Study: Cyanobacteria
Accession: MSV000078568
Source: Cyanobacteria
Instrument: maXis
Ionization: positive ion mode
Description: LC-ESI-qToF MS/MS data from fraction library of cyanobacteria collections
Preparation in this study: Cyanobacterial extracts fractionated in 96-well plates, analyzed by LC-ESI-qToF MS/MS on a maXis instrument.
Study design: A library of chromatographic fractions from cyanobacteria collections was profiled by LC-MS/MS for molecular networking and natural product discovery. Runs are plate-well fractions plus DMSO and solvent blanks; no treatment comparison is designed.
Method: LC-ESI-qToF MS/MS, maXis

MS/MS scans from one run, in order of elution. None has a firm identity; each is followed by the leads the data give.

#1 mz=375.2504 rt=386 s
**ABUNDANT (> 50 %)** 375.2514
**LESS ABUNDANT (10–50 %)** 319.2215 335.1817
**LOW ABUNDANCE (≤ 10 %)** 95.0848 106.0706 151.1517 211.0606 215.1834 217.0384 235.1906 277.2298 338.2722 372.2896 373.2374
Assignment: Ion formula probably C21H36NaO4+. Another ion of the same compound would help confirm this.

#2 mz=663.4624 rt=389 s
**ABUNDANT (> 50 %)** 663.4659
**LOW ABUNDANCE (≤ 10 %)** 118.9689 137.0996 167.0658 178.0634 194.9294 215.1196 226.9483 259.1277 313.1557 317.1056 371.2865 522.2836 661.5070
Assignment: Ion formula probably C33H68NaO11+. Another ion of the same compound would help confirm this.

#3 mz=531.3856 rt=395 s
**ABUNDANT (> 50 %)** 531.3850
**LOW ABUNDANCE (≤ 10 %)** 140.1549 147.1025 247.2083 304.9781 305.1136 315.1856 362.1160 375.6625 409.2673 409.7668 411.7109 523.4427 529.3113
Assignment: Ion formula probably C27H56NaO8+. Another ion of the same compound would help confirm this.

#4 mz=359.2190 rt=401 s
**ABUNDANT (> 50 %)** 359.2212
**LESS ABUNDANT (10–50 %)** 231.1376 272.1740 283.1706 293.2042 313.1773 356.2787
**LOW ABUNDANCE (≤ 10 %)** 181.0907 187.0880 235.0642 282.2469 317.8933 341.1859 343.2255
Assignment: Losses from the precursor: C2H6O to 313.1773. Ion formula probably C20H32NaO4+. A better scan would help confirm this.

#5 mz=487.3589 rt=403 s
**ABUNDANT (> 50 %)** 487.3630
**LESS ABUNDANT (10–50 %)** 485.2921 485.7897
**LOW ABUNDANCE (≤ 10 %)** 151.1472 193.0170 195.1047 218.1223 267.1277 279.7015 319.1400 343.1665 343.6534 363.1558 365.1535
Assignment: Ion formula probably C25H52NaO7+. Another ion of the same compound would help confirm this.

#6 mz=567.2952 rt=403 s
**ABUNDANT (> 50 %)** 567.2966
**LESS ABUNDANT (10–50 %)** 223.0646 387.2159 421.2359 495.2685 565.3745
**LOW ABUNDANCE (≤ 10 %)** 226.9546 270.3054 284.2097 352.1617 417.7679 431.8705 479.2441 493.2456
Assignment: Losses from the precursor: C6H10O4 to 421.2359. Ion formula C34H39N4O4+; adduct and structure open. A better scan would help confirm this.

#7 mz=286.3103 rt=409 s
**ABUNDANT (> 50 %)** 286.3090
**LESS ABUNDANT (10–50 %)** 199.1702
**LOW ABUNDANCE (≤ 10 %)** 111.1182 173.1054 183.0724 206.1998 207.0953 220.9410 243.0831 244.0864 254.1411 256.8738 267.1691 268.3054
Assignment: Ion formula probably C18H40NO+. A better scan would help confirm this.

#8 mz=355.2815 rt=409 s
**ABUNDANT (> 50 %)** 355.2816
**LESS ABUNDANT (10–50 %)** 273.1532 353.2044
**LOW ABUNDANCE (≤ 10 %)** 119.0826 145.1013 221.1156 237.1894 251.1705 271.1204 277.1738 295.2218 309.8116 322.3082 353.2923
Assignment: Ion formula probably C19H40NaO4+. Another ion of the same compound would help confirm this.

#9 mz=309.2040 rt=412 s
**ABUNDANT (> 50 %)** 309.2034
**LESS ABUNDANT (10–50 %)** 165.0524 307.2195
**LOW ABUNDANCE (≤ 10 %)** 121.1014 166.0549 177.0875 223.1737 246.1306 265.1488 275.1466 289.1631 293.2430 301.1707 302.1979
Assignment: Ion formula C16H30NaO4+; adduct and structure open. A better scan would help confirm this.

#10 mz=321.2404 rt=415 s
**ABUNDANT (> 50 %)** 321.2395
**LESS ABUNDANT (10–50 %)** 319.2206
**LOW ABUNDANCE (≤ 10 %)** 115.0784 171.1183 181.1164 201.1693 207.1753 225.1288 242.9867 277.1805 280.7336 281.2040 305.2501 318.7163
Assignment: Ion formula probably C20H33O3+. A better scan would help confirm this.

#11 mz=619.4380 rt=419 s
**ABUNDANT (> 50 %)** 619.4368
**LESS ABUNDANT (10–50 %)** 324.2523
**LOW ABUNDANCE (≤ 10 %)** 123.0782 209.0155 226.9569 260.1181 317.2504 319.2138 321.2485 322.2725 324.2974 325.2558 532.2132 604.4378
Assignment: Ion formula C31H64NaO10+; adduct and structure open. Another ion of the same compound would help confirm this.

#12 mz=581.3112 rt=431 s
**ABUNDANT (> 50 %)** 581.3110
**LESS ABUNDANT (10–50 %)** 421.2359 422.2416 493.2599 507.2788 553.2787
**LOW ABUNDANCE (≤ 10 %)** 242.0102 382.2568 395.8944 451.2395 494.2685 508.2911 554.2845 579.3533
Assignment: Losses from the precursor: C2H4 to 553.2787. Likely formula C35H40N4O4 ([M+H]+, ion C35H41N4O4+). A better scan would help confirm this.

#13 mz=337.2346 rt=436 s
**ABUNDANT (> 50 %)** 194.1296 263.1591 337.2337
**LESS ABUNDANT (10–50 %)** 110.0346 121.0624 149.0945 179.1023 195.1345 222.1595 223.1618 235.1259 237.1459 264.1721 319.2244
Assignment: Losses from the precursor: H2O to 319.2244. Ion formula probably C20H33O4+. A better scan would help confirm this.

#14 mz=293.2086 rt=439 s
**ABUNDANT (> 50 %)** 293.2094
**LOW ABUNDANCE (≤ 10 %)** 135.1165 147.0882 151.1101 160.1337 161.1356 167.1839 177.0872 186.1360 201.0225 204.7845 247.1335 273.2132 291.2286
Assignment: Ion formula probably C18H29O3+. Another ion of the same compound would help confirm this.

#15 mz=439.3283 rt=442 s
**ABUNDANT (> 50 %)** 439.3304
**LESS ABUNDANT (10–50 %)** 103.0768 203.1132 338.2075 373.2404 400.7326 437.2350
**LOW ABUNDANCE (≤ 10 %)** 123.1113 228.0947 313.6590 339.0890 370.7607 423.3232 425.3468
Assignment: Ion formula probably C26H44N2NaO2+. Another ion of the same compound would help confirm this.

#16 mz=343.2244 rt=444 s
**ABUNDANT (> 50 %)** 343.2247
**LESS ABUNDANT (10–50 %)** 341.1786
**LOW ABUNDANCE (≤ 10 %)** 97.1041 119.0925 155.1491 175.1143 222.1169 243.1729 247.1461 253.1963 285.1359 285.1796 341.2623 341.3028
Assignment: Ion formula probably C22H31O3+. A better scan would help confirm this.

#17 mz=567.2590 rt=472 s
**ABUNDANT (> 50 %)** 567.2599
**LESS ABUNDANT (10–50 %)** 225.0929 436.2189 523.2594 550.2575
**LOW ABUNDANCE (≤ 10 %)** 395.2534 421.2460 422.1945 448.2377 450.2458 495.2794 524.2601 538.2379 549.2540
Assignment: Ion formula probably C33H35N4O5+. A better scan would help confirm this.

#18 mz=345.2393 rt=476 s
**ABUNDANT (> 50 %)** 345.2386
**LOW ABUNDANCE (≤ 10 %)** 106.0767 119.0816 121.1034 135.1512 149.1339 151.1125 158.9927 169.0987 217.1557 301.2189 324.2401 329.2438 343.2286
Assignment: Ion formula probably C22H33O3+. A better scan would help confirm this.

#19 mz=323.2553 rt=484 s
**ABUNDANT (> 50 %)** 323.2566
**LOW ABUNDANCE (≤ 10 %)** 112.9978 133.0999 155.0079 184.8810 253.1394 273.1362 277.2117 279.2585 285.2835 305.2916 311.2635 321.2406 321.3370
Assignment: Losses from the precursor: C2H6O to 277.2117. Ion formula probably C20H35O3+. A better scan would help confirm this.

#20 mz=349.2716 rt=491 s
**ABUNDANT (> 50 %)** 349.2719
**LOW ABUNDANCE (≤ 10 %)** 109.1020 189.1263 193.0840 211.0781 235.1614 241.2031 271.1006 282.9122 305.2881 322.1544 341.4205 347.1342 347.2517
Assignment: Ion formula probably C22H37O3+. A better scan would help confirm this.

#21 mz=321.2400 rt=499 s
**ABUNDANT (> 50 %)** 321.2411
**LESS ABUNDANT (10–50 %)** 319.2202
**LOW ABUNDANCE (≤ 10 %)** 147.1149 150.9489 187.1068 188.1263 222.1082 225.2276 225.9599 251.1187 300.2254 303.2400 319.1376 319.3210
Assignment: Ion formula probably C20H33O3+. A better scan would help confirm this.

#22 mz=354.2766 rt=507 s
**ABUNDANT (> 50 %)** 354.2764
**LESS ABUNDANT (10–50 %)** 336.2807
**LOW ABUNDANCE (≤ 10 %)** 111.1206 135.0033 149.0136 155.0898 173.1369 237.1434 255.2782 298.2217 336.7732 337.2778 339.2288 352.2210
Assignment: Ion formula probably C22H37NNaO+. Another ion of the same compound would help confirm this.

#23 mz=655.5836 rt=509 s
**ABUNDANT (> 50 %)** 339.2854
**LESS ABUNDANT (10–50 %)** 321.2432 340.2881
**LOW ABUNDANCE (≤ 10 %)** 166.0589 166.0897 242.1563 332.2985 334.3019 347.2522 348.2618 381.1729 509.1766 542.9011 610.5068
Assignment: Ion formula probably C38H80NaO6+. A better scan would help confirm this.

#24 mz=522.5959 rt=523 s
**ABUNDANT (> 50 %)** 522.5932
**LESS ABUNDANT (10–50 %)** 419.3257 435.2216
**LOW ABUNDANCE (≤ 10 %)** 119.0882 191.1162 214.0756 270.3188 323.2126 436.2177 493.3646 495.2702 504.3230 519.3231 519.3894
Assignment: Ion formula probably C36H76N+. A better scan would help confirm this.

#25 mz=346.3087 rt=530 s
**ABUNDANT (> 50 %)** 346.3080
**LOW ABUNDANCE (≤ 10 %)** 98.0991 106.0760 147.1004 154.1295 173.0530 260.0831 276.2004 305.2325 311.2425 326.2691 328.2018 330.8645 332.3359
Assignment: Ion formula probably C23H40NO+. A better scan would help confirm this.

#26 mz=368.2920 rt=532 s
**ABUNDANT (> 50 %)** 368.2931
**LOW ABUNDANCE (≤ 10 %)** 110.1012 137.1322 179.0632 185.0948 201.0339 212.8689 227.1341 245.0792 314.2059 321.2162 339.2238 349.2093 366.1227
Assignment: Ion formula probably C23H39NNaO+. Another ion of the same compound would help confirm this.

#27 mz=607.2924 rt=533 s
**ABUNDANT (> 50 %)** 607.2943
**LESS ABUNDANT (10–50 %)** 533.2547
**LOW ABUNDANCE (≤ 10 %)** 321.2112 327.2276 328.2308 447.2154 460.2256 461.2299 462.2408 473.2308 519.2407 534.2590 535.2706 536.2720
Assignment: Losses from the precursor: C6H10O4 to 461.2299. Ion formula probably C36H39N4O5+. Another ion of the same compound would help confirm this.

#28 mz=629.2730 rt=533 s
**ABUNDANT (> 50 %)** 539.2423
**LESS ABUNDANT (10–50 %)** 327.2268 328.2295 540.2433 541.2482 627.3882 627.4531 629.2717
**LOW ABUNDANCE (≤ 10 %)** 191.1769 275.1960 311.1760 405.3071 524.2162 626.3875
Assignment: Ion formula probably C36H38N4NaO5+. A better scan would help confirm this.

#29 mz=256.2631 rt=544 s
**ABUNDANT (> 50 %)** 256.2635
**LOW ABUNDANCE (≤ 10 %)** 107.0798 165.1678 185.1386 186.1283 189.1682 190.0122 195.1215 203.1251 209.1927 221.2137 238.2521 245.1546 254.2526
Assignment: Losses from the precursor: H2O to 238.2521. Ion formula probably C16H34NO+. A better scan would help confirm this.
